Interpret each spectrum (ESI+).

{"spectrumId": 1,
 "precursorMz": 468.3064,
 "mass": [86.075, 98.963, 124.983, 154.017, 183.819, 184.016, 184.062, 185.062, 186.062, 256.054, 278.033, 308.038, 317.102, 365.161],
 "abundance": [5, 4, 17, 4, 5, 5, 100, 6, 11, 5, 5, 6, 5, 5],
 "label": ["", "", "", "", "", "C7H7NO3P+", "", "", "", "", "", "", "", ""]}
Ion formula probably C22H47NO7P+. This scan alone may not settle the call. It comes off at 363 s.

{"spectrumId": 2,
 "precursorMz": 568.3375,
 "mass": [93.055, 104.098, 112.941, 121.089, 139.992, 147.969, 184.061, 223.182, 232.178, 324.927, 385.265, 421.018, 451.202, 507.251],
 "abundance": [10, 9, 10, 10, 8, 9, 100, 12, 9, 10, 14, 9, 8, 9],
 "label": ["C3H9O3+", "", "", "", "", "", "", "", "", "", "", "", "", ""]}
A weak lead: LPC 22:6, C30H50NO7P, [M+H]+. This scan alone may not settle the call. It comes off at 391 s.

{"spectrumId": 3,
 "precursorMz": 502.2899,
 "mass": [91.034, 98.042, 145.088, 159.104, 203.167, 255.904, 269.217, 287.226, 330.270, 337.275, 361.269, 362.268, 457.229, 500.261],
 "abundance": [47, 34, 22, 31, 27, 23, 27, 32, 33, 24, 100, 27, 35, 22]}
Neutral losses: C2H8NO4P to 361.269. No formula scored well. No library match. It comes off at 392 s.

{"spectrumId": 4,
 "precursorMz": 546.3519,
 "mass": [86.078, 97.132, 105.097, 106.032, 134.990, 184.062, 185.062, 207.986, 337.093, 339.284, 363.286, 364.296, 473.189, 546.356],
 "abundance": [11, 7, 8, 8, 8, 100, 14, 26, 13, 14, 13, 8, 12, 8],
 "label": ["", "", "", "", "", "", "", "", "", "", "C21H40NaO3+", "", "", "C26H54NNaO7P+ (precursor)"]}
A weak lead: LPC 18:0 or its isomer PC O-18:0, C26H54NO7P, [M+Na]+. It comes off at 402 s.

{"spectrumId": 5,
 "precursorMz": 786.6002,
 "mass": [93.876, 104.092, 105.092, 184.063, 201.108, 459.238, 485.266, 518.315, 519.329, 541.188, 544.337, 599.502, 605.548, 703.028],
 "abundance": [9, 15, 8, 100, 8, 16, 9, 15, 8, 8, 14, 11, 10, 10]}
Ion formula probably C44H85NO8P+. Much of the strong signal is not assigned to this ion. It comes off at 410 s.

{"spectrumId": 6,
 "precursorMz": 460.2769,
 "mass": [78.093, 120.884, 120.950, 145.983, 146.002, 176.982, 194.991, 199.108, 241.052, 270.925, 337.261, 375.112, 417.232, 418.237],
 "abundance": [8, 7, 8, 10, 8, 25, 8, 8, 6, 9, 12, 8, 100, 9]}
Ion formula probably C21H44NNaO6P+. This scan alone may not settle the call. Much of the strong signal is not assigned to this ion. It comes off at 415 s.

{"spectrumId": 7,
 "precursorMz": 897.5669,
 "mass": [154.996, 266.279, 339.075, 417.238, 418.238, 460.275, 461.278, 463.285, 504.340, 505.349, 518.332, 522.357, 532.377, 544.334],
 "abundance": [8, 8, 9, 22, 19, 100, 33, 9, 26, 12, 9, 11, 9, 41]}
Ion formula probably C42H88N2NaO12P2+. This ion alone may not settle the call. It comes off at 415 s.

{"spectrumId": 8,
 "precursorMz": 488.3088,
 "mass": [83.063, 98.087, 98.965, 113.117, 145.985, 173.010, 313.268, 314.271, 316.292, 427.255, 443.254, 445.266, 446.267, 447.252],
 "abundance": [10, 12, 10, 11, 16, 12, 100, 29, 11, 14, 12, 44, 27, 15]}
Ion formula probably C23H48NNaO6P+. This spectrum alone may not be enough to confirm it. It comes off at 421 s.

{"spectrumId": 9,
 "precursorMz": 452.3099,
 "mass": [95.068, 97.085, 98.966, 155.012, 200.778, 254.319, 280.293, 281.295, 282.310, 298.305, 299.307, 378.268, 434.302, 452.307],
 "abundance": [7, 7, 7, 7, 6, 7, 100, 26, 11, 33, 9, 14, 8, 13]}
Ion formula probably C22H47NO6P+. This scan alone may not settle the call. It comes off at 427 s.

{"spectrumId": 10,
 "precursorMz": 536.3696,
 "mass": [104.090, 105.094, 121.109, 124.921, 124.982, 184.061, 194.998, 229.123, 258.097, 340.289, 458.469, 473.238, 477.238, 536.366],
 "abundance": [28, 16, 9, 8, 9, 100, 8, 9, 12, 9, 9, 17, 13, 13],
 "label": ["", "", "", "", "", "", "", "C15H17O2+", "", "", "", "", "", "C27H55NO7P+ (precursor)"]}
Likely formula C27H54NO7P ([M+H]+, ion C27H55NO7P+). Likely class: Glycerophospholipids. This scan alone may not settle the call. It comes off at 434 s.

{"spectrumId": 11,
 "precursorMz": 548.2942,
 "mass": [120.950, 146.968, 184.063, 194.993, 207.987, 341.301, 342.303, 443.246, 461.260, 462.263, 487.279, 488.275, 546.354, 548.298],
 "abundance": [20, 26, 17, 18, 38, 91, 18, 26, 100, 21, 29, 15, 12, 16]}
Composition C24H48NNaO9P+; not identified further. It comes off at 440 s.

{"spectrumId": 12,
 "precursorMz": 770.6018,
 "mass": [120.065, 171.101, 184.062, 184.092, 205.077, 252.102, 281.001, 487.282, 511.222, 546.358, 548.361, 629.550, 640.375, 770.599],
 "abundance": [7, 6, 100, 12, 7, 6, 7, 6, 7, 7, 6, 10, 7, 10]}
Ion formula probably C44H85NO7P+. This scan alone may not settle the call. It comes off at 452 s.

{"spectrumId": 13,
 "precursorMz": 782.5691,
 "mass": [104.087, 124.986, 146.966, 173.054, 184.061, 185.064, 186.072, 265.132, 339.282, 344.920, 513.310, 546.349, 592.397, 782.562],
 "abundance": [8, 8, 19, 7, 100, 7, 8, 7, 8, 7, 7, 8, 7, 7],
 "label": ["", "", "", "", "", "", "", "", "", "", "", "", "C30H59NO8P+", "C44H81NO8P+ (precursor)"]}
Ion formula probably C44H81NO8P+. Likely class: Glycerophospholipids. It comes off at 452 s.

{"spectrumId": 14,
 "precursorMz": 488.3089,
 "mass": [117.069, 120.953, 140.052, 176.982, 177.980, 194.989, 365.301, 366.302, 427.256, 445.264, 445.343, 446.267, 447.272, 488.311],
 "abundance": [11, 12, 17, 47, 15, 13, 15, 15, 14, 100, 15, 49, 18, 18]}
Ion formula probably C23H48NNaO6P+. It comes off at 455 s.

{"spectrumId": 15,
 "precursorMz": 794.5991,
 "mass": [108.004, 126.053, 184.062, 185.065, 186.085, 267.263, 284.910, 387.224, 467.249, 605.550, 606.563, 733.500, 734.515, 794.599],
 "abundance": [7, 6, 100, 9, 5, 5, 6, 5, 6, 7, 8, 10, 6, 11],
 "label": ["", "", "", "", "", "", "", "", "", "C39H73O4+", "C42H72NO+", "", "", "C46H85NO7P+ (precursor)"]}
A weak lead: PC O-38:5, C46H84NO7P, [M+H]+. This scan alone may not settle the call. It comes off at 465 s.

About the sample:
Source: Homo sapiens
MS platform: maXis
Sample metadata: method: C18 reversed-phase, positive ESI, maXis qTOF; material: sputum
Study: Cross Sectional CF Sputum Samples
